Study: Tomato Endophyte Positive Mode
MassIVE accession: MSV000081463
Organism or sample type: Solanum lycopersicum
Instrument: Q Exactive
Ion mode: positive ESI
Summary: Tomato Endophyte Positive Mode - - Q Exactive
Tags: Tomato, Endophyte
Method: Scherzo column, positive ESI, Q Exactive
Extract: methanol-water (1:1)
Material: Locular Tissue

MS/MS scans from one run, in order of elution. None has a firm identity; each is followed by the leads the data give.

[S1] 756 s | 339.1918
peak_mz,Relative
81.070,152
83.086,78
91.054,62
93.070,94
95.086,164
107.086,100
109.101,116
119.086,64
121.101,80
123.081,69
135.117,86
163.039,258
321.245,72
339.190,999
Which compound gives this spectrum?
By mass alone: 135.117 C10H15+, 123.081 C8H11O+, 121.101 C9H13+, 119.086 C9H11+, 109.101 C8H13+, 107.086 C8H11+, 95.086 C7H11+, 93.070 C7H9+, 91.054 C7H7+, 83.086 C6H11+, 81.070 C6H9+. Formula candidates: C17H27N2O5+ (score 0.47, explains 91%).

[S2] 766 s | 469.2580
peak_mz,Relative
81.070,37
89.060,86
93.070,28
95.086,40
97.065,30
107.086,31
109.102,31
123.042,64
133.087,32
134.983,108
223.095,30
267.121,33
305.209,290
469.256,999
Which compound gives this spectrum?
Tentative composition C26H38NaO6+. This ion alone may not settle the call. Estimated probability 0.55.
Peaks:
- 469.256: precursor
- 305.209: C17H30NaO3+
- 267.121: C12H20NaO5+
- 223.095: C10H16NaO4+
- 123.042: C5H8NaO2+
- 109.102: C8H13+
- 107.086: C8H11+
- 97.065: C6H9O+
- 95.086: C7H11+
- 93.070: C7H9+
- 81.070: C6H9+

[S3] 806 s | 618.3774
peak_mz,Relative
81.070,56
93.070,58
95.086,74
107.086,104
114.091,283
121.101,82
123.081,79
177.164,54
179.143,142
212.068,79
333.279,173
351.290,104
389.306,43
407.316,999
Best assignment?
By mass alone: 123.081 C8H11O+, 121.101 C9H13+, 114.091 C6H12NO+, 107.086 C8H11+, 95.086 C7H11+, 93.070 C7H9+, 81.070 C6H9+. Formula candidates: C31H57NO9P+ (score 0.40, explains 100%).

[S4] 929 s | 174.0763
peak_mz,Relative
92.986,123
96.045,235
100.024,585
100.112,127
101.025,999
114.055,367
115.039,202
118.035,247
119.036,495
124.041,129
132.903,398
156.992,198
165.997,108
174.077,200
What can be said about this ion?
Tentative composition C7H12NO4+. Estimated probability 0.80.
Peaks:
- 174.077: precursor
- 119.036: C7H5NO+•
- 115.039: C5H7O3+
- 114.055: C5H8NO2+
- 96.045: C5H6NO+
Structure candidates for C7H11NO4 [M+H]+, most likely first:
- 3-amino-6-methoxy-3,6-dihydro-2H-pyran-2-carboxylic acid, COC1C=CC(N)C(C(=O)O)O1: 0.14
- methyl 3-oxo-3-(2-oxopropylamino)propanoate, COC(=O)CC(=O)NCC(C)=O: 0.05
- something else: 0.81
